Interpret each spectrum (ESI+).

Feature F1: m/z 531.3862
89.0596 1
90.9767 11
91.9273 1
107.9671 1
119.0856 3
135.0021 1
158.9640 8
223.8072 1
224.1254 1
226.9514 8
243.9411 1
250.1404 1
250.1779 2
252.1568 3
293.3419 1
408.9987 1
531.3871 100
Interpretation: The ion is C27H56NaO8+. Another ion of the same compound would help confirm this. Observed at 665 s.

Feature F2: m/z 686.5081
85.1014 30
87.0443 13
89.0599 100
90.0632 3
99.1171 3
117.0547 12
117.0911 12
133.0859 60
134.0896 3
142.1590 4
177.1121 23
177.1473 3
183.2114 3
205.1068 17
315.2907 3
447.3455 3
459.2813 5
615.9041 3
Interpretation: Ion formula probably C34H72NO12+. Estimated probability 0.58. Observed at 666 s.
Ranked candidates for C34H68O12 [M+NH4]+: CCCCCCCCCCCCCOCCOCCOCCOCCOCCOCCOCCOCCOCCOCCC(=O)O, p=0.30 | CCCCCCCCCCCCCOCCOCCOCCOCCOCCOCCOCCOCCOCCOCC(=O)OC, p=0.09 | CCCCCCCCCCCCCC(=O)OCCOCCOCCOCCOCCOCCOCCOCCOCCOCCO, p=0.06 | other, p=0.55
Peak formulas, by exact mass: 85.1014 = C6H13+ | 87.0443 = C4H7O2+ | 89.0599 = C4H9O2+ | 117.0547 = C5H9O3+ | 117.0911 = C6H13O2+ | 133.0859 = C6H13O3+ | 177.1121 = C8H17O4+ | 205.1068 = C9H17O5+ | 459.2813 = C20H43O11+

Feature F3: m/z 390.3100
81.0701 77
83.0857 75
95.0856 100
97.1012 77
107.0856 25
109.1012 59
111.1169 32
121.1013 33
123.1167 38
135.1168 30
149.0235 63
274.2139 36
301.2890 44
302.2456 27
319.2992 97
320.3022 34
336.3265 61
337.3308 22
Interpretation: Small ions: 135.1168 C10H15+, 123.1167 C9H15+, 121.1013 C9H13+, 111.1169 C8H15+, 109.1012 C8H13+, 107.0856 C8H11+, 97.1012 C7H13+, 95.0856 C7H11+, 83.0857 C6H11+, 81.0701 C6H9+. Observed at 666 s.

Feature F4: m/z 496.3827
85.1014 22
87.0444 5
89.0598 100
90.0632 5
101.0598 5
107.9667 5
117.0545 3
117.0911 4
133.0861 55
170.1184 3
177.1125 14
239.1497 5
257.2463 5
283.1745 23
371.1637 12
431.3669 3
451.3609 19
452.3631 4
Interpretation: C25H54NO8+; most likely C25H50O8 as [M+NH4]+. No structure assigned. Class: Carboxylic acids and derivatives. Estimated probability 0.74. Observed at 667 s.
Ranked candidates for C25H50O8 [M+NH4]+: CCCCCCCCCCCCOCCOCCOCCOCCOCCOCCOC=O (in silico), p=0.16 | other, p=0.84
Peak formulas, by exact mass: 85.1014 = C6H13+ | 87.0444 = C4H7O2+ | 89.0598 = C4H9O2+ | 101.0598 = C5H9O2+ | 133.0861 = C6H13O3+ | 177.1125 = C8H17O4+ | 239.1497 = C10H23O6+ | 283.1745 = C12H27O7+

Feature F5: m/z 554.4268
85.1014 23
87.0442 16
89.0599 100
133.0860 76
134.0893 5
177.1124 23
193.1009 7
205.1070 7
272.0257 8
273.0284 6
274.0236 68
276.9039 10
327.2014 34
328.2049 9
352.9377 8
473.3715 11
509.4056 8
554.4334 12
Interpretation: C28H60NO9+; most likely C28H56O9 as [M+NH4]+. No structure assigned. Estimated probability 0.90. Observed at 667 s.
Ranked candidates for C28H56O9 [M+NH4]+: CCCCCCCCCCCCCOCCOCCOCCOCCOCCOCCOCCOC=O (in silico), p=0.14 | other, p=0.86
Peak formulas, by exact mass: 85.1014 = C6H13+ | 87.0442 = C4H7O2+ | 89.0599 = C4H9O2+ | 133.0860 = C6H13O3+ | 177.1124 = C8H17O4+ | 193.1009 = C15H13+ | 205.1070 = C9H17O5+ | 327.2014 = C14H31O8+ | 509.4056 = C27H57O8+ (CH3NO lost)

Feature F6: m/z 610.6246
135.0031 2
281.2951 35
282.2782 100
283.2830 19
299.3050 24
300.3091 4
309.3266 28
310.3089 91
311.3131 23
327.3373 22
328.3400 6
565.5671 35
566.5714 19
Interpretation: Ion formula probably C38H80N3O2+. Another ion of the same compound would help confirm this. Estimated probability 0.77. Observed at 667 s.
Peak formulas, by exact mass: 281.2951 = C18H37N2+ | 282.2782 = C18H36NO+ | 299.3050 = C18H39N2O+ | 309.3266 = C20H41N2+ | 327.3373 = C20H43N2O+ | 565.5671 = C36H73N2O2+ (C2H7N lost)

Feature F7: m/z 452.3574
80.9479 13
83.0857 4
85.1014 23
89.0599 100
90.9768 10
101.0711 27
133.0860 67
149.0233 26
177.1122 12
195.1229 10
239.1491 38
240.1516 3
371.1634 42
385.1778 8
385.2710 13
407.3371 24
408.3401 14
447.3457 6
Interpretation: C23H50NO7+; most likely C23H46O7 as [M+NH4]+. No structure assigned. Class: Carboxylic acids and derivatives. Estimated probability 0.89. Observed at 667 s.
Ranked candidates for C23H46O7 [M+NH4]+: C=CCCCCCCCCCOCCOCCOCCOCCOCCOCCO, p=0.08 | CCCCCCCCCCCCOCCOCCOCCOCCOCCOC=O (in silico), p=0.08 | other, p=0.84
Peak formulas, by exact mass: 85.1014 = C6H13+ | 89.0599 = C4H9O2+ | 133.0860 = C6H13O3+ | 177.1122 = C8H17O4+ | 195.1229 = C8H19O5+ | 239.1491 = C10H23O6+ | 407.3371 = C22H47O6+ (CH3NO lost)

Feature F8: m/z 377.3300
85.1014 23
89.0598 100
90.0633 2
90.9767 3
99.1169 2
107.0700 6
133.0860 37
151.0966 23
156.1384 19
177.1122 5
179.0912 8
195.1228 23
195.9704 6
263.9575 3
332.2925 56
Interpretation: Small ions: 156.1384 C9H18NO+, 151.0966 C6H15O4+, 133.0860 C6H13O3+, 107.0700 C4H11O3+, 89.0598 C4H9O2+, 85.1014 C6H13+. Possible markers: 133.0860 (polyethylene glycol unit), 89.0598 (polyethylene glycol unit). Observed at 668 s.

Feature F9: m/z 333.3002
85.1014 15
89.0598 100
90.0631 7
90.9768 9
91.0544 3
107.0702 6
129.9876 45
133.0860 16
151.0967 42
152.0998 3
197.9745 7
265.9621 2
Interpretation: [M+H]+ of C19H40O4; a weak lead is 2-[2-(2-tridecoxyethoxy)ethoxy]ethanol, CCCCCCCCCCCCCOCCOCCOCCO or something close to it. Class: Organooxygen compounds. Estimated probability 0.66. Observed at 668 s.
Ranked candidates for C19H40O4 [M+H]+: 2-[2-(2-tridecoxyethoxy)ethoxy]ethanol, CCCCCCCCCCCCCOCCOCCOCCO, p=0.66 | other, p=0.34
Peak formulas, by exact mass: 85.1014 = C6H13+ | 107.0702 = C4H11O3+ | 151.0967 = C6H15O4+ (C13H26 lost)

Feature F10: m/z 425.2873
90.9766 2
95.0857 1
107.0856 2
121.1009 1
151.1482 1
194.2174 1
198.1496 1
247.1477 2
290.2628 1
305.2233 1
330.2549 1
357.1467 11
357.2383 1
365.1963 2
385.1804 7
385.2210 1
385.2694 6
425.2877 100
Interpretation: Ion formula probably C22H42NaO6+. Another ion of the same compound would help confirm this. Observed at 668 s.

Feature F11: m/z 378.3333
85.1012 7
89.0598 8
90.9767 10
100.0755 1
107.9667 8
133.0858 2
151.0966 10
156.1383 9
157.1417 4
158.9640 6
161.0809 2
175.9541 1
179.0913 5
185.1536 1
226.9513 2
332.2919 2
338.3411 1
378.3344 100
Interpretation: C22H45NNaO2+; most likely C22H45NO2 as [M+Na]+. No structure assigned. Class: Fatty Acyls. Another ion of the same compound would help confirm this. Estimated probability 0.83. Observed at 671 s.
Peak formulas, by exact mass: 85.1012 = C6H13+ | 100.0755 = C5H10NO+ | 156.1383 = C9H18NO+ | 185.1536 = C11H21O2+ (C11H24NNa lost) | 332.2919 = C20H39NNaO+ (C2H6O lost) | 338.3411 = C22H44NO+ (HNaO lost) | 378.3344 = precursor

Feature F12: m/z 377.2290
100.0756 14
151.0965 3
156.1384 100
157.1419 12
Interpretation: Small ions: 156.1384 C9H18NO+, 100.0756 C5H10NO+. Tentative formulas, best first: C17H33N2O7+, score 0.15. Observed at 672 s.

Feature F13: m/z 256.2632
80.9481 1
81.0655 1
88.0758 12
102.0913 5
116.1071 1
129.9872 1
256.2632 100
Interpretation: [M+H]+ of C16H33NO; probably Palmitamide, CCCCCCCCCCCCCCCC(N)=O or a near isomer. Class: Fatty Acyls. Estimated probability 0.75. Observed at 673 s.
Ranked candidates for C16H33NO [M+H]+: Palmitamide, CCCCCCCCCCCCCCCC(N)=O, p=0.75 | other, p=0.25
Peak formulas, by exact mass: 88.0758 = C4H10NO+ (C12H24 lost) | 102.0913 = C5H12NO+ (C11H22 lost) | 116.1071 = C6H14NO+ (C10H20 lost) | 256.2632 = precursor

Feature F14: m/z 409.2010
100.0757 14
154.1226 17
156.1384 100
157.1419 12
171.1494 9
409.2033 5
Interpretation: C18H37N2O2S3+; most likely C18H36N2O2S3 as [M+H]+. No structure assigned. This scan alone may not settle the call. Estimated probability 0.71. Observed at 673 s.
Ranked candidates for C18H36N2O2S3 [M+H]+: CCCCN(CCCC)C(=S)OSOC(=S)N(CCCC)CCCC (in silico), p=0.10 | other, p=0.90
Peak formulas, by exact mass: 100.0757 = C5H10NO+ | 154.1226 = C9H16NO+ | 156.1384 = C9H18NO+ | 171.1494 = C9H19N2O+ | 409.2033 = precursor

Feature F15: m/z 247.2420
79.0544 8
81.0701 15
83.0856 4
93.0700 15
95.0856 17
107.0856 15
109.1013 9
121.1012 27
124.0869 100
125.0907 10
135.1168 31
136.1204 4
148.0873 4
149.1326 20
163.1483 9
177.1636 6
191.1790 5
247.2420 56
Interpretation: The ion is C18H31+. May be an in-source fragment. Estimated probability 1.00. Observed at 675 s.
Peak formulas, by exact mass: 79.0544 = C6H7+ (C12H24 lost) | 81.0701 = C6H9+ (C12H22 lost) | 93.0700 = C7H9+ (C11H22 lost) | 95.0856 = C7H11+ (C11H20 lost) | 107.0856 = C8H11+ (C10H20 lost) | 109.1013 = C8H13+ (C10H18 lost) | 121.1012 = C9H13+ (C9H18 lost) | 135.1168 = C10H15+ (C8H16 lost) | 149.1326 = C11H17+ (C7H14 lost) | 163.1483 = C12H19+ (C6H12 lost) | 177.1636 = C13H21+ (C5H10 lost) | 191.1790 = C14H23+ (C4H8 lost) | 247.2420 = precursor

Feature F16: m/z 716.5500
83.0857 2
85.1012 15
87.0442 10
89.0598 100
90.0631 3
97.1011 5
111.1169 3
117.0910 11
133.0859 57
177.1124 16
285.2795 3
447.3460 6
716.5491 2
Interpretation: [M+NH4]+ of C36H74O12; a weak lead is CCCCCCCCCCCCCCOCCOCCOCCOCCOCCOCCOCCOCCOCCOCCOCCO or something close to it. Estimated probability 0.69. Observed at 675 s.
Ranked candidates for C36H74O12 [M+NH4]+: CCCCCCCCCCCCCCOCCOCCOCCOCCOCCOCCOCCOCCOCCOCCOCCO, p=0.69 | other, p=0.31
Peak formulas, by exact mass: 85.1012 = C6H13+ | 87.0442 = C4H7O2+ | 89.0598 = C4H9O2+ | 97.1011 = C7H13+ | 117.0910 = C6H13O2+ | 133.0859 = C6H13O3+ | 177.1124 = C8H17O4+ | 716.5491 = precursor

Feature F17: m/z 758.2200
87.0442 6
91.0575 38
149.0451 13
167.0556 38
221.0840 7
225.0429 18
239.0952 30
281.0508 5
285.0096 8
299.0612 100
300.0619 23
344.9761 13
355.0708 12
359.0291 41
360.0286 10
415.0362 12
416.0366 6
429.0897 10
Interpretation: Reads as siloxane background ion. Estimated probability 0.95. Observed at 676 s.

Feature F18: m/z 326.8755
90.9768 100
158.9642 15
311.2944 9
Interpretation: Probably not a sample metabolite as such: salt cluster ion, C2H6O6Cl2Na4K+. Estimated probability 0.97. Observed at 677 s.

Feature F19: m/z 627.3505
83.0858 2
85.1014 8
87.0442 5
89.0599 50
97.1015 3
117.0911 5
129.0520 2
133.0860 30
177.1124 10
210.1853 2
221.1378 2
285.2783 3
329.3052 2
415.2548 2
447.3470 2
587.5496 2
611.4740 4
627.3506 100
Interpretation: Small ions: 133.0860 C6H13O3+, 117.0911 C6H13O2+, 97.1015 C7H13+, 89.0599 C4H9O2+, 87.0442 C4H7O2+, 85.1014 C6H13+. Possible markers: 133.0860 (polyethylene glycol unit), 89.0599 (polyethylene glycol unit). Tentative formulas, best first: C34H52NaO9+, score 0.19. Observed at 677 s.

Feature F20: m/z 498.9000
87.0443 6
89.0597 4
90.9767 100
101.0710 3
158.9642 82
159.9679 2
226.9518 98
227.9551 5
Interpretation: Probably not a sample metabolite as such: salt cluster ion, C7H3O10F6Na6+. Estimated probability 0.96. Observed at 678 s.

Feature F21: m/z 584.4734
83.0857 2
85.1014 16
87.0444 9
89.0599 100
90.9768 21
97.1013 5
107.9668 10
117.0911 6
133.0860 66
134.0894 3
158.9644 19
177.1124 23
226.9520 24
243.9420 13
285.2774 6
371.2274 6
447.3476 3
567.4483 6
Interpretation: [M+NH4]+ of C30H62O9; a weak lead is CCCCCCCCCCCCCCOCCOCCOCCOCCOCCOCCOCCOCCO or something close to it. Estimated probability 0.54. Observed at 679 s.
Ranked candidates for C30H62O9 [M+NH4]+: CCCCCCCCCCCCCCOCCOCCOCCOCCOCCOCCOCCOCCO, p=0.54 | other, p=0.46
Peak formulas, by exact mass: 85.1014 = C6H13+ | 87.0444 = C4H7O2+ | 89.0599 = C4H9O2+ | 97.1013 = C7H13+ | 117.0911 = C6H13O2+ | 133.0860 = C6H13O3+ | 177.1124 = C8H17O4+ | 371.2274 = C16H35O9+ | 567.4483 = C30H63O9+ (NH3 lost)

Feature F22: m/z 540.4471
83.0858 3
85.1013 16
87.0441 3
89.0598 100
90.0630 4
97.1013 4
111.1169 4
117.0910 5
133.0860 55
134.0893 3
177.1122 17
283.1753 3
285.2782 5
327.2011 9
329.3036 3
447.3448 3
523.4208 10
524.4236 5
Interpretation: [M+NH4]+ of C28H58O8; a weak lead is CCCCCCCCCCCCCCOCCOCCOCCOCCOCCOCCOCCO or something close to it. Class: Organooxygen compounds. Estimated probability 0.53. Observed at 679 s.
Ranked candidates for C28H58O8 [M+NH4]+: CCCCCCCCCCCCCCOCCOCCOCCOCCOCCOCCOCCO, p=0.53 | other, p=0.47
Peak formulas, by exact mass: 85.1013 = C6H13+ | 97.1013 = C7H13+ | 117.0910 = C6H13O2+ | 285.2782 = C18H37O2+ | 327.2011 = C14H31O8+ | 523.4208 = C28H59O8+ (NH3 lost)

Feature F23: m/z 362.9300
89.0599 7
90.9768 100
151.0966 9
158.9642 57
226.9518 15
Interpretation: Probably not a sample metabolite as such: salt cluster ion, C2H9O10SNa6+. Estimated probability 0.97. Observed at 679 s.

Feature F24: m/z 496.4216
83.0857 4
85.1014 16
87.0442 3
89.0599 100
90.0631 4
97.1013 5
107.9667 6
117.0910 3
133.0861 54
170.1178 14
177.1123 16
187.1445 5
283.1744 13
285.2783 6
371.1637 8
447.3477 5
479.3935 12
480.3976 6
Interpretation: [M+NH4]+ of C26H54O7; a weak lead is 3,6,9,12,15,18-Hexaoxadotriacontan-1-ol, CCCCCCCCCCCCCCOCCOCCOCCOCCOCCOCCO or something close to it. Class: Organooxygen compounds. Estimated probability 0.58. Observed at 680 s.
Ranked candidates for C26H54O7 [M+NH4]+: 3,6,9,12,15,18-Hexaoxadotriacontan-1-ol, CCCCCCCCCCCCCCOCCOCCOCCOCCOCCOCCO, p=0.58 | other, p=0.42
Peak formulas, by exact mass: 85.1014 = C6H13+ | 97.1013 = C7H13+ | 170.1178 = C9H16NO2+ | 283.1744 = C12H27O7+ | 479.3935 = C26H55O7+ (NH3 lost)

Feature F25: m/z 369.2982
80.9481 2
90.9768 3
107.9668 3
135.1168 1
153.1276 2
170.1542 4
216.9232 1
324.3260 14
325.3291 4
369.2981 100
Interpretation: The ion is C20H42NaO4+. Another ion of the same compound would help confirm this. Observed at 681 s.

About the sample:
Acquired on: Q Exactive
Study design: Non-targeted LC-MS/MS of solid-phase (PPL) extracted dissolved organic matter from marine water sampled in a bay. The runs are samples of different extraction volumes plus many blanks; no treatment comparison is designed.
Method: positive mode
Run type: blank
Data set: Marine DOM Hawaii K-Bay Survey
